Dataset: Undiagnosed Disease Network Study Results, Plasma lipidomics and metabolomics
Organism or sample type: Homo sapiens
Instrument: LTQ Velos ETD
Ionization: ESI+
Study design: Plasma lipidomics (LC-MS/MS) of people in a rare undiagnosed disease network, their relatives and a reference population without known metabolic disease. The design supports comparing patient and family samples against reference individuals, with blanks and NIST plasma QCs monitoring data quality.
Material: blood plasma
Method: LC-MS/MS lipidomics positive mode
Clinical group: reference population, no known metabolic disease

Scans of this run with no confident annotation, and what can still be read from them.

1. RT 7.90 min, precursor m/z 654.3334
add_peak(184.0737, 411) "C5H15NO4P+"
add_peak(369.1844, 153) "C19H30O5P+"
add_peak(393.0873, 113) "C15H23O8P2+"
add_peak(458.8269, 49)
add_peak(525.1840, 280)
add_peak(542.2059, 64) "C25H38NO8P2+"
add_peak(581.2448, 1000) "C29H43O8P2+"
add_peak(598.2719, 249) "C29H46NO8P2+"
add_peak(637.3073, 459) "C33H51O8P2+"
add_peak(654.3328, 216) "C33H54NO8P2+ (precursor)"
Annotation: Tentative composition C33H54NO8P2+.

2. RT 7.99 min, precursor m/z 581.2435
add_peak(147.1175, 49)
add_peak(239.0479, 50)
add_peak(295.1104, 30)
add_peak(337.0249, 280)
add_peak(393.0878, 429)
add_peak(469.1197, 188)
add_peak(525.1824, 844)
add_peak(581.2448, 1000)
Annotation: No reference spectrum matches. Ranked ion formulas (unconfirmed): C29H43O8P2+ (score 0.18, explains 100%). Losses from the precursor: C4H8 to 525.1824. By mass alone: 147.1175 C11H15+.

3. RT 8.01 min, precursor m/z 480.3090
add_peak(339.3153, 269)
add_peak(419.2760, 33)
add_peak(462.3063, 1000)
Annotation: Ion formula C23H47NO7P+; adduct and structure open. A better scan would help confirm this. Some main peaks are unassigned, so the spectrum may be mixed.

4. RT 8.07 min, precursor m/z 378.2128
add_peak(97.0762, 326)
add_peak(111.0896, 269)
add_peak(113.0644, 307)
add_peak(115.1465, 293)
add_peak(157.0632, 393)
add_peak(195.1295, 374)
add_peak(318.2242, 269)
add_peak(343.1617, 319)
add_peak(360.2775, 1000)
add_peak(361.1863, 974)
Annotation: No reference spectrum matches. No formula scored well. Losses from the precursor: NH3 to 361.1863. By mass alone: 97.0762 C5H9N2+.

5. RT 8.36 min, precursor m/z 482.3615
add_peak(104.1071, 1000) "C5H14NO+"
add_peak(125.0002, 39)
add_peak(184.0739, 206) "C5H15NO4P+"
add_peak(482.3612, 576) "C24H53NO6P+ (precursor)"
Annotation: Likely the lipid LPC O-16:0 (C24H52NO6P, [M+H]+).

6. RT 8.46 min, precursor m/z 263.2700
add_peak(95.0856, 57) "C7H11+"
add_peak(104.9926, 69)
add_peak(109.1013, 61) "C8H13+"
add_peak(123.0807, 31)
add_peak(123.1173, 42) "C9H15+"
add_peak(132.1387, 1000) "C7H18NO+"
add_peak(203.1073, 34)
add_peak(245.1179, 42)
add_peak(245.1544, 65)
add_peak(245.2272, 104)
Annotation: Tentative composition C14H35N2O2+.

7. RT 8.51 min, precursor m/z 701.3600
add_peak(189.0319, 49) "C7H10O4P+"
add_peak(241.0634, 136) "C11H14O4P+"
add_peak(245.0947, 216) "C11H18O4P+"
add_peak(301.1574, 34)
add_peak(371.1996, 35)
add_peak(401.2100, 1000) "C20H34O6P+"
add_peak(701.3604, 76) "C35H59O10P2+ (precursor)"
Annotation: Tentative composition C35H59O10P2+.

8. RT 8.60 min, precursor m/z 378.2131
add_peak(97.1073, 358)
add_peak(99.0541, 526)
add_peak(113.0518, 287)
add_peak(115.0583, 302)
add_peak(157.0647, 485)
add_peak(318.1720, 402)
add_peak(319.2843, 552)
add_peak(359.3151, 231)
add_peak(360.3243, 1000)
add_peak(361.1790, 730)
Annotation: Tentative composition C17H32NO8+. A better scan would help confirm this.

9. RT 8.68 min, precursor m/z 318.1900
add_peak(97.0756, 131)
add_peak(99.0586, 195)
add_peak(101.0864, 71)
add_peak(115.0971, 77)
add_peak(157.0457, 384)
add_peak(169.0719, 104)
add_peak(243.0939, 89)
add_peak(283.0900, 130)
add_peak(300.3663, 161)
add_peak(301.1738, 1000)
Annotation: Ion formula C15H28NO6+; adduct and structure open. A better scan would help confirm this. Some main peaks are unassigned, so the spectrum may be mixed.

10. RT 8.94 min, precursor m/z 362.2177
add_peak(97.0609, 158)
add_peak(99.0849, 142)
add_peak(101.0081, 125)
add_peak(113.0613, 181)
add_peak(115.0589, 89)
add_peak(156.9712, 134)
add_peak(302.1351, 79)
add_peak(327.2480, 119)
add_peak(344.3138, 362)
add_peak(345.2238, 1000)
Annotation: Ion formula C17H32NO7+; adduct and structure open. A better scan would help confirm this.

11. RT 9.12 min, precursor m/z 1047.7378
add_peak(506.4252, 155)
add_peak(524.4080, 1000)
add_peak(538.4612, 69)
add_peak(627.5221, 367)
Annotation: Ion formula C52H109N2O14P2+; adduct and structure open. A better scan would help confirm this. Some main peaks are unassigned, so the spectrum may be mixed.

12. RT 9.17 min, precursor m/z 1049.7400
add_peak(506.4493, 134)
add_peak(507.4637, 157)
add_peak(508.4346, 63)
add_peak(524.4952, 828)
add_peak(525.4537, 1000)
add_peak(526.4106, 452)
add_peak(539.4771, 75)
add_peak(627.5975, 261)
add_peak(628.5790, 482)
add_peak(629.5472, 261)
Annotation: Tentative composition C52H109N2O14P2+. The selected precursor is its M+2 isotope peak.

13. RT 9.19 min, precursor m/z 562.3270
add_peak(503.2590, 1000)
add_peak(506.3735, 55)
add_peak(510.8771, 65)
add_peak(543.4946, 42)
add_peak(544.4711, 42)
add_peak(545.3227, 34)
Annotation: Ion formula C26H54KNO7P+; adduct and structure open. A better scan would help confirm this. Some main peaks are unassigned, so the spectrum may be mixed.

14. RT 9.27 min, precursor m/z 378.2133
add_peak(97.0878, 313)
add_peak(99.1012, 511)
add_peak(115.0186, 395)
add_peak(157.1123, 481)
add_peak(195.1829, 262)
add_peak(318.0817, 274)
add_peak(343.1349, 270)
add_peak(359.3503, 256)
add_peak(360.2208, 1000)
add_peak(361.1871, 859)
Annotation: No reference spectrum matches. No formula scored well. Losses from the precursor: NH3 to 361.1871.

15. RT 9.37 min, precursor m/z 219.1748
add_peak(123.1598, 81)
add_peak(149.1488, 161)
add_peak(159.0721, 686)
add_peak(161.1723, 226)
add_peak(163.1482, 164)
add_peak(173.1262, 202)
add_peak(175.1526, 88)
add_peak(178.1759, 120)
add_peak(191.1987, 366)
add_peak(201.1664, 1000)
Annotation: Ion formula C15H23O+; adduct and structure open. A better scan would help confirm this. Some main peaks are unassigned, so the spectrum may be mixed.

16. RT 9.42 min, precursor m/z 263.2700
add_peak(104.9924, 66)
add_peak(132.1386, 1000) "C7H18NO+"
add_peak(245.1174, 33)
add_peak(245.1543, 57)
add_peak(245.2271, 85)
Annotation: Tentative composition C14H35N2O2+.

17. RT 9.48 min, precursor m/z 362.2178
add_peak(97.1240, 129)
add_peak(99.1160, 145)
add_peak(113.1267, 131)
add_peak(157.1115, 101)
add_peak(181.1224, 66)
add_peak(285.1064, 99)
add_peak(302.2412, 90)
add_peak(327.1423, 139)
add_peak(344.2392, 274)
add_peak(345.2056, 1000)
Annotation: Ion formula C17H32NO7+; adduct and structure open. A better scan would help confirm this.

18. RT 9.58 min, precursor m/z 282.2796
add_peak(95.0856, 80) "C7H11+"
add_peak(97.1012, 121) "C7H13+"
add_peak(111.1170, 91) "C8H15+"
add_peak(114.0916, 93) "C6H12NO+"
add_peak(128.1074, 83) "C7H14NO+"
add_peak(135.1173, 108) "C10H15+"
add_peak(149.1330, 97) "C11H17+"
add_peak(247.2428, 330) "C18H31+"
add_peak(265.2534, 307) "C18H33O+"
add_peak(282.2800, 1000) "C18H36NO+ (precursor)"
Annotation: Tentatively the lipid FA 18:1 amide (C18H35NO, [M+H]+).

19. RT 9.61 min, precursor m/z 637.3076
add_peak(147.1176, 13) "C11H15+"
add_peak(260.9936, 7) "C5H11O8P2+"
add_peak(337.0251, 28) "C11H15O8P2+"
add_peak(363.1740, 8) "C20H28O4P+"
add_peak(393.0880, 120) "C15H23O8P2+"
add_peak(449.1507, 19) "C19H31O8P2+"
add_peak(469.1195, 12) "C21H27O8P2+"
add_peak(525.1827, 13) "C25H35O8P2+"
add_peak(581.2450, 22) "C29H43O8P2+"
add_peak(637.3079, 1000) "C33H51O8P2+ (precursor)"
Annotation: Tentative composition C33H51O8P2+. A better scan would help confirm this.
Possible structures for C33H50O8P2 [M+H]+ (probability): CC(C)(C)c1ccc(OP2(=O)OCC3(CO2)COP(=O)(Oc2ccc(C(C)(C)C)cc2C(C)(C)C)OC3)c(C(C)(C)C)c1: 28%; something else: 72%

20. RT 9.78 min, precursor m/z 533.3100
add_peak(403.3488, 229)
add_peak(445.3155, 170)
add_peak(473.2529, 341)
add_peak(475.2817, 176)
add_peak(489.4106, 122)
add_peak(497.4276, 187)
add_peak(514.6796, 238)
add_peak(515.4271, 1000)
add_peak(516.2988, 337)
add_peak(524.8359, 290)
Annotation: Tentative composition C28H46NaO8+. A better scan would help confirm this.

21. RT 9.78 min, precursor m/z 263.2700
add_peak(95.0854, 32)
add_peak(109.1015, 44) "C8H13+"
add_peak(132.1387, 1000) "C7H18NO+"
add_peak(245.1544, 48)
add_peak(245.2272, 114)
Annotation: Tentative composition C14H35N2O2+.

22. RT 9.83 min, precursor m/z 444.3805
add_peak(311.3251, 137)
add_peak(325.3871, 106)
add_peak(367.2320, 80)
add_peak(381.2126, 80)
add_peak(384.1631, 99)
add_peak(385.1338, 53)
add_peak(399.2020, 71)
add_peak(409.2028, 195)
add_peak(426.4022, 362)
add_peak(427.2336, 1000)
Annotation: Likely siloxane background ion. A better scan would help confirm this.

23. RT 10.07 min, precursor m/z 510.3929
add_peak(104.1072, 1000) "C5H14NO+"
add_peak(125.0002, 39)
add_peak(184.0740, 216) "C5H15NO4P+"
add_peak(510.3932, 616) "C26H57NO6P+ (precursor)"
Annotation: Likely the lipid LPC O-18:0 (C26H56NO6P, [M+H]+).

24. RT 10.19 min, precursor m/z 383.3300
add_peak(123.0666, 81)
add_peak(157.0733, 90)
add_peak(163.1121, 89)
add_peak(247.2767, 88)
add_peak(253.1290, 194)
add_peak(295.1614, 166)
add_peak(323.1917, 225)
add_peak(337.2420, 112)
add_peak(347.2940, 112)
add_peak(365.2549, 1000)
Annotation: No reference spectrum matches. No formula scored well. By mass alone: 163.1121 C11H15O+, 123.0666 C5H7N4+.

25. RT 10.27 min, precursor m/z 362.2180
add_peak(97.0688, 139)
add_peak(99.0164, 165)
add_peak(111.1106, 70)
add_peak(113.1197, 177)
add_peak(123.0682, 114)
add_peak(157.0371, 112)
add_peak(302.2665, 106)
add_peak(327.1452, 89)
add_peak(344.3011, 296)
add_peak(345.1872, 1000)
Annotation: Ion formula C17H32NO7+; adduct and structure open. A better scan would help confirm this.

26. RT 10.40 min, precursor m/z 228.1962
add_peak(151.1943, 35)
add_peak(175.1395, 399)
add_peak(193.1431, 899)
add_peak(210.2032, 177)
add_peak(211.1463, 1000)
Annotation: Tentative composition C13H26NO2+. A better scan would help confirm this. Some main peaks are unassigned, so the spectrum may be mixed.

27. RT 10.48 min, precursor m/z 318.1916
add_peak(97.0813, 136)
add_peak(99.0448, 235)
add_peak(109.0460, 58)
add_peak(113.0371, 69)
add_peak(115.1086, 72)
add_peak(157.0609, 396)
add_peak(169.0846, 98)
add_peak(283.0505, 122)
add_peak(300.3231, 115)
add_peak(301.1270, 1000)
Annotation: Ion formula C15H28NO6+; adduct and structure open. A better scan would help confirm this. Some main peaks are unassigned, so the spectrum may be mixed.

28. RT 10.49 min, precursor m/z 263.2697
add_peak(104.9926, 121)
add_peak(132.1387, 1000) "C7H18NO+"
add_peak(137.0967, 34)
add_peak(245.1177, 44)
add_peak(245.1542, 58)
add_peak(245.2270, 62)
Annotation: Tentative composition C14H35N2O2+.

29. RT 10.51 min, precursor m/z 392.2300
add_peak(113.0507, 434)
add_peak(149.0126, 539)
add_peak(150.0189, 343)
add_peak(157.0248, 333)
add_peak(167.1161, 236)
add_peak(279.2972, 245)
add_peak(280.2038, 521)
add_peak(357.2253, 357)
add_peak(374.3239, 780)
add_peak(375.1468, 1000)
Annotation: Tentative composition C18H34NO8+. A better scan would help confirm this. Some main peaks are unassigned, so the spectrum may be mixed.

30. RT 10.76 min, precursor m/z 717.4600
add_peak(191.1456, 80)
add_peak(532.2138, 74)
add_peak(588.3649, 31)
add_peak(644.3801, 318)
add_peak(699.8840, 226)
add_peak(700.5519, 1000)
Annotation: Tentative composition C42H61N4O6+. A better scan would help confirm this. Some main peaks are unassigned, so the spectrum may be mixed.

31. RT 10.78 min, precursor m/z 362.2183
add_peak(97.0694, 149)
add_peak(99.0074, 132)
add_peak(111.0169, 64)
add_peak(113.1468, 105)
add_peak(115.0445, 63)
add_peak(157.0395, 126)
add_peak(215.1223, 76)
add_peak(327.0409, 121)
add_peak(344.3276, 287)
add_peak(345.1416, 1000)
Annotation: Ion formula C17H32NO7+; adduct and structure open. A better scan would help confirm this. Some main peaks are unassigned, so the spectrum may be mixed.

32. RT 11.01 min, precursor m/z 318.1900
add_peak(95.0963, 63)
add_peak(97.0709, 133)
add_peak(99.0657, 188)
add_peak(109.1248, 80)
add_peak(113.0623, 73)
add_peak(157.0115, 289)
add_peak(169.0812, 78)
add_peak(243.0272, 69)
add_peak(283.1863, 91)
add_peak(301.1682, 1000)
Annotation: Ion formula C15H28NO6+; adduct and structure open. A better scan would help confirm this.

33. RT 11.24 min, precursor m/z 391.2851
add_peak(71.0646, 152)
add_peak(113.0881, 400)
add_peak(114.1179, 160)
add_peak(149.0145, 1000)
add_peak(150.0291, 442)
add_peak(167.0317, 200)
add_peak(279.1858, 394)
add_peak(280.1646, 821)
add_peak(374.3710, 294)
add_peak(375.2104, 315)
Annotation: Tentative composition C24H39O4+. A better scan would help confirm this. Some main peaks are unassigned, so the spectrum may be mixed.

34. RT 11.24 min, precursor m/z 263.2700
add_peak(104.9925, 98)
add_peak(132.1387, 1000) "C7H18NO+"
add_peak(245.1544, 44)
add_peak(245.2271, 34)
Annotation: Tentative composition C14H35N2O2+.
